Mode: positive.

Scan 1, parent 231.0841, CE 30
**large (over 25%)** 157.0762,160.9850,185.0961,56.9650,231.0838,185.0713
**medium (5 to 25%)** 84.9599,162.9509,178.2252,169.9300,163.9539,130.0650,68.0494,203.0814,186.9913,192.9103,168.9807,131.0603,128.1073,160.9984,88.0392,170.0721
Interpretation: Low-mass fragments fit 157.0762 C10H9N2+, 131.0603 C8H7N2+, 88.0392 C3H6NO2+, 68.0494 C4H6N+.

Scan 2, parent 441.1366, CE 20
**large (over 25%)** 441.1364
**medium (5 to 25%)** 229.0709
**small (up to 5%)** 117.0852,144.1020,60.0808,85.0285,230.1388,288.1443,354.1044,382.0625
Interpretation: Low-mass fragments fit 144.1020 C7H14NO2+, 85.0285 C4H5O2+, 60.0808 C3H10N+.

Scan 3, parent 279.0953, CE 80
**large (over 25%)** 116.9663,65.0387 [C5H5+],56.9649,121.0285 [C7H5O2+ loss of C4H11N2NaO3]
**medium (5 to 25%)** 149.0233 [C8H5O3+ loss of C3H11N2NaO2],95.0490 [C6H7O+ loss of C5H9N2NaO4],80.9450,111.0440 [C6H7O2+ loss of C5H9N2NaO3],95.0127 [C5H3O2+ loss of C6H13N2NaO3],98.9557,91.0541 [C7H7+ loss of C4H9N2NaO5],121.0396 [C6H5N2O+ loss of C5H11NaO4],63.9423,79.0542 [C6H7+],72.9372,170.0835,169.0760,68.0494 [C4H6N+],190.9345,90.9477,215.0813,57.9348
Interpretation: Likely formula C11H16N2O5 ([M+Na]+, ion C11H16N2NaO5+). This scan alone may not settle the call.
Structure candidates for C11H16N2O5 [M+Na]+, most likely first: 1-(beta-Ribofuranosyl)-1,4-dihydronicotinamide, NC(=O)C1=CN(C2OC(CO)C(O)C2O)C=CC1: 0.28; O=C(NC1OC(CO)C(O)C1O)C1C=CC=NC1: 0.07; C=C1NC(=O)C(C)=CN1C1OC(CO)C(O)C1O: 0.05; none of these: 0.60

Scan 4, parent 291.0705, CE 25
**large (over 25%)** 159.0280 [C5H4N4NaO+ loss of C5H8O4]
**medium (5 to 25%)** 291.0704 [C10H12N4NaO5+ (precursor)]
**small (up to 5%)** 169.1056,168.1022,157.9902
Interpretation: Likely formula C10H12N4O5 ([M+Na]+, ion C10H12N4NaO5+). This scan alone may not settle the call.
Structure candidates for C10H12N4O5 [M+Na]+, most likely first: Inosine, O=c1nc[nH]c2c1ncn2C1OC(CO)C(O)C1O: 0.26; Allopurinol riboside, OCC1OC(n2ncc3c(O)ncnc32)C(O)C1O: 0.03; none of these: 0.71

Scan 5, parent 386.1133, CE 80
**large (over 25%)** 88.0217 [C3H6NS+]
**medium (5 to 25%)** 56.9650,137.0457 [C5H5N4O+],178.2256
**small (up to 5%)** 134.0267,167.9970,84.0808,70.0651,57.0699,116.9662,56.0494,192.9970,134.0601,136.0754,54.0166,297.9642,186.0071,291.8468,56.9985,130.1416,198.8456,115.1037
Interpretation: Tentatively NC(CCSCC1OC(n2cnc3c(O)ncnc32)C(O)C1O)C(=O)O (C14H19N5O6S, [M+H]+). Likely class: 5'-deoxyribonucleosides.
Structure candidates for C14H19N5O6S [M+H]+, most likely first: NC(CCSCC1OC(n2cnc3c(O)ncnc32)C(O)C1O)C(=O)O: 0.56; none of these: 0.44

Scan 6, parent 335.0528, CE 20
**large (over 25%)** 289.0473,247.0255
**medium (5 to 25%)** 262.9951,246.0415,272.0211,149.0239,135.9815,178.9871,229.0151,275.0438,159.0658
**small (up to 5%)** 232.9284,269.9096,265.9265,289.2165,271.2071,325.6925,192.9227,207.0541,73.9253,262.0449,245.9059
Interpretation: Precursor loses CH2O2 to 289.0473. Low-mass fragments fit 159.0658 C7H11O4+.

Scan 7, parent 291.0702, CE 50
**large (over 25%)** 159.0278 [C5H4N4NaO+ loss of C5H8O4]
**medium (5 to 25%)** 105.0336 [C7H5O+ loss of C3H7N4NaO4],157.9900,72.0809 [C4H10N+],56.9650,106.0370 [C3H5N3Na+ loss of C7H7NO5],82.0653 [C5H8N+],68.0495 [C4H6N+],169.1053,84.0444 [C4H6NO+],70.0650 [C4H8N+],113.9637,218.9049,84.9597,168.1021,131.9742,84.0807 [C5H10N+],200.8949,134.0601 [C8H8NO+ loss of C2H4N3NaO4],73.0841,132.9581,192.9110
Interpretation: Best ion formula, uncertain: C10H12N4NaO5+.
Structure candidates for C10H12N4O5 [M+Na]+, most likely first: Inosine, O=c1nc[nH]c2c1ncn2C1OC(CO)C(O)C1O: 0.24; none of these: 0.76

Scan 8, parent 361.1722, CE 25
**large (over 25%)** 201.1239 [C9H17N2O3+ loss of C5H8N2O4],133.0611 [C4H9N2O3+],185.0675 [C6H9N4O3+ loss of C8H16O4],244.0936 [C9H14N3O5+ loss of C5H11NO2],142.0615 [C5H8N3O2+]
**medium (5 to 25%)** 86.0966 [C5H12N+],229.1186 [C10H17N2O4+ loss of C4H8N2O3],203.0818 [C11H11N2O2+ loss of C3H14N2O5],129.0659 [C5H9N2O2+],84.0810 [C5H10N+],129.0186 [C5H5O4+],129.1025 [C6H13N2O+],144.0658,70.0289 [C3H4NO+],172.0506 [C9H6N3O+ loss of C5H19NO6],185.0926 [C8H13N2O3+ loss of C6H12N2O4],198.0875 [C8H12N3O3+ loss of C6H13NO4],116.0708 [C5H10NO2+],206.0556,275.0189,245.0090,221.0099
Interpretation: Likely formula C14H24N4O7 ([M+H]+, ion C14H25N4O7+).
Structure candidates for C14H24N4O7 [M+H]+, most likely first: Val-Glu-Asn, CC(C)C(N)C(=O)NC(CCC(=O)O)C(=O)NC(CC(N)=O)C(=O)O: 0.13; Leu-Asp-Asn, CC(C)CC(N)C(=O)NC(CC(=O)O)C(=O)NC(CC(N)=O)C(=O)O: 0.07; Glu-Val-Asn, CC(C)C(NC(=O)C(N)CCC(=O)O)C(=O)NC(CC(N)=O)C(=O)O: 0.04; none of these: 0.76

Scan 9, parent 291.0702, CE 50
**large (over 25%)** 159.0279 [C5H4N4NaO+ loss of C5H8O4],157.9899
**medium (5 to 25%)** 105.0335 [C7H5O+ loss of C3H7N4NaO4],56.9649,84.9597,68.0494 [C4H6N+],72.0807 [C4H10N+],218.9044,106.0368 [C3H5N3Na+ loss of C7H7NO5],113.9634,131.9741,84.0443 [C4H6NO+],178.2254,116.9857,70.0650 [C4H8N+],84.0807 [C5H10N+],82.0651 [C5H8N+],200.8941,132.9694,144.9580,192.9107,98.9751
Interpretation: Likely formula C10H12N4O5 ([M+Na]+, ion C10H12N4NaO5+).
Structure candidates for C10H12N4O5 [M+Na]+, most likely first: Inosine, O=c1nc[nH]c2c1ncn2C1OC(CO)C(O)C1O: 0.32; none of these: 0.68

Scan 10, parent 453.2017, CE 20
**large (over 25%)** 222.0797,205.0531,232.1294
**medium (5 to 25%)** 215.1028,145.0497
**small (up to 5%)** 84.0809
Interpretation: Tentative formulas, best first: C17H33N4O8S+ 0.58. The first would be C17H32N4O8S as [M+H]+. Assuming C17H33N4O8S+: fragment formulas: 232.1294 C9H18N3O4+, 222.0797 C8H16NO4S+, 215.1028 C9H15N2O4+, 205.0531 C8H13O4S+, 145.0497 C6H9O4+.

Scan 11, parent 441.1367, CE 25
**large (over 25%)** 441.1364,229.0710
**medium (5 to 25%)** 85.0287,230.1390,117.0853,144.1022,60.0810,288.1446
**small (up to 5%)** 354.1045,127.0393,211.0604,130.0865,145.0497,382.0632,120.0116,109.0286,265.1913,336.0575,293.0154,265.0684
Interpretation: Low-mass fragments fit 144.1022 C7H14NO2+, 127.0393 C6H7O3+, 85.0287 C4H5O2+, 60.0810 C3H10N+. Often a marker: 85.0287 (the acylcarnitine marker); isomers are possible.

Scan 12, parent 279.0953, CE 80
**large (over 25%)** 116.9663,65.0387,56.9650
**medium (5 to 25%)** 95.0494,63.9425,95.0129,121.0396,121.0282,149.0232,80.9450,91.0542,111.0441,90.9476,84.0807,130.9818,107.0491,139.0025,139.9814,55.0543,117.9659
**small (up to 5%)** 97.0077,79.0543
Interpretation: Composition C11H16N2NaO5+; not identified further. This scan alone may not settle the call. Some main peaks are unassigned, so the spectrum may be mixed.

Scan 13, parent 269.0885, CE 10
**large (over 25%)** 137.0461 [C5H5N4O+ loss of C5H8O4]
**small (up to 5%)** 269.0890 [C10H13N4O5+ (precursor)],211.1088,61.0399
Interpretation: Likely formula C10H12N4O5 ([M+H]+, ion C10H13N4O5+).
Structure candidates for C10H12N4O5 [M+H]+, most likely first: Inosine, O=c1nc[nH]c2c1ncn2C1OC(CO)C(O)C1O: 0.32; Allopurinol riboside, OCC1OC(n2ncc3c(O)ncnc32)C(O)C1O: 0.12; none of these: 0.56

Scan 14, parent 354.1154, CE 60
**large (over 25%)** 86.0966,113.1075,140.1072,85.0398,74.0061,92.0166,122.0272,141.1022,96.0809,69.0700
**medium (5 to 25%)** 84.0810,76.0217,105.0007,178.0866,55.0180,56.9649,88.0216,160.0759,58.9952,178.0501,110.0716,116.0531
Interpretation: Low-mass fragments fit 141.1022 C7H13N2O+, 140.1072 C8H14NO+, 113.1075 C6H13N2+, 110.0716 C5H8N3+, 96.0809 C6H10N+, 86.0966 C5H12N+, 85.0398 C3H5N2O+, 84.0810 C5H10N+, 69.0700 C5H9+, 55.0180 C3H3O+. Often a marker: 86.0966 (leucine or isoleucine immonium), 84.0810 (lysine or pipecolate immonium); isomers are possible. Tentative formulas, best first: C15H21ClN5OS+ 0.12.

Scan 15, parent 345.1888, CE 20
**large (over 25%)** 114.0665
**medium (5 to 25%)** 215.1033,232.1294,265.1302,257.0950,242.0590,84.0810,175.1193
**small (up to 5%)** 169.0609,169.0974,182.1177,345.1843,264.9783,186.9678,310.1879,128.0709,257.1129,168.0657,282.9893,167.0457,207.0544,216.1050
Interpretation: Low-mass fragments fit 114.0665 C4H8N3O+, 84.0810 C5H10N+. Tentative formulas, best first: C13H25N6O5+ 0.14.

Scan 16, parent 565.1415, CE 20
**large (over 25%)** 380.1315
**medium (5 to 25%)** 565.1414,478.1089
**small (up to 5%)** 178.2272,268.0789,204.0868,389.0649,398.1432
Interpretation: Tentative formulas, best first: C19H31N2NaO14P+ 0.13.

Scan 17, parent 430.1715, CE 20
**large (over 25%)** 430.1718 [C19H28NO10+ (precursor)]
**medium (5 to 25%)** 254.1393 [C13H20NO4+ loss of C6H8O6],412.1602 [C19H26NO9+ loss of H2O]
**small (up to 5%)** 370.0533,295.9862,98.9844,360.0298,313.9977,409.3740,254.1021 [C12H16NO5+ loss of C7H12O5],388.0634,392.2690,394.9178,185.0815 [C9H13O4+],179.2040,111.0538,238.8827,178.9647,208.9545,77.1059,155.1313
Interpretation: Best ion formula, uncertain: C19H28NO10+.

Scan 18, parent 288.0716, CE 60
**large (over 25%)** 112.0395 [C5H6NO2+ loss of C6H8O6]
**medium (5 to 25%)** 56.0497 [C3H6N+],56.9649,70.0654 [C4H8N+],116.0018,134.0124,213.0782,84.0808 [C5H10N+],95.0365,90.9477,94.0287 [C5H4NO+ loss of C6H10O7]
**small (up to 5%)** 97.9913,72.9371,68.0495 [C4H6N+],73.0285 [C3H5O2+],184.9532,85.0284,84.0445,178.2287,113.9636,111.9603,118.0349
Interpretation: Likely formula C11H13NO8 ([M+H]+, ion C11H14NO8+).

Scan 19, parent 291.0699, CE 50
**large (over 25%)** 159.0277 [C5H4N4NaO+ loss of C5H8O4]
**medium (5 to 25%)** 157.9899,218.9043,56.9649,72.0809 [C4H10N+],113.9636,84.9596,68.0494 [C4H6N+],178.2256,192.9107,116.9969,200.8939,132.9581,84.0806 [C5H10N+]
**small (up to 5%)** 70.0651 [C4H8N+],105.0333 [C7H5O+ loss of C3H7N4NaO4],131.9740,84.0443 [C4H6NO+],135.0077,61.0396,204.9841,90.9476
Interpretation: Likely formula C10H12N4O5 ([M+Na]+, ion C10H12N4NaO5+). This scan alone may not settle the call.
Structure candidates for C10H12N4O5 [M+Na]+, most likely first: Inosine, O=c1nc[nH]c2c1ncn2C1OC(CO)C(O)C1O: 0.26; Allopurinol riboside, OCC1OC(n2ncc3c(O)ncnc32)C(O)C1O: 0.03; none of these: 0.71

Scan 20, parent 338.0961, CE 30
**large (over 25%)** 267.0589 [C15H11N2OS+ loss of C3H5NO],338.0962 [C18H16N3O2S+ (precursor)]
**medium (5 to 25%)** 162.0551 [C9H8NO2+ loss of C9H8N2S],249.0482 [C15H9N2S+ loss of C3H7NO2],272.0077,102.0550 [C4H8NO2+]
**small (up to 5%)** 310.1019 [C17H16N3OS+ loss of CO],84.0807,100.1121,272.9914
Interpretation: Likely formula C18H15N3O2S ([M+H]+, ion C18H16N3O2S+). This scan alone may not settle the call.

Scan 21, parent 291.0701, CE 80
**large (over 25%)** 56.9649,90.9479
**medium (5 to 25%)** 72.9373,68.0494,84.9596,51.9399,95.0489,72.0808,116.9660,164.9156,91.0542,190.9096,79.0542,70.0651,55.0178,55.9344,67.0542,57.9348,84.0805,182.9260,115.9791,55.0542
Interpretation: Best ion formula, uncertain: C10H12N4NaO5+. This scan alone may not settle the call. Some main peaks are unassigned, so the spectrum may be mixed.

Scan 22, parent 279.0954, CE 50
**large (over 25%)** 149.0235 [C8H5O3+ loss of C3H11N2NaO2],116.9664,121.0285 [C7H5O2+ loss of C4H11N2NaO3],219.0571
**medium (5 to 25%)** 139.0026,215.0817,166.9818 [C4H2NNaO5+•],56.9649,158.9882,95.0128 [C5H3O2+ loss of C6H13N2NaO3],121.0397 [C6H5N2O+ loss of C5H11NaO4],174.0141,57.0699 [C4H9+],111.0442 [C6H7O2+ loss of C5H9N2NaO3],152.9655,117.9659,84.0443 [C4H6NO+ loss of C7H10NNaO4],81.0699 [C6H9+ loss of C5H7N2NaO5],84.0807 [C5H10N+ loss of C6H6NNaO5],192.9608,68.0495 [C4H6N+],84.9596
Interpretation: Likely formula C11H16N2O5 ([M+Na]+, ion C11H16N2NaO5+). This scan alone may not settle the call.
Structure candidates for C11H16N2O5 [M+Na]+, most likely first: 1-(beta-Ribofuranosyl)-1,4-dihydronicotinamide, NC(=O)C1=CN(C2OC(CO)C(O)C2O)C=CC1: 0.28; O=C(NC1OC(CO)C(O)C1O)C1C=CC=NC1: 0.07; C=C1NC(=O)C(C)=CN1C1OC(CO)C(O)C1O: 0.05; none of these: 0.60

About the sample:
Source given for the study: Homo sapiens
Data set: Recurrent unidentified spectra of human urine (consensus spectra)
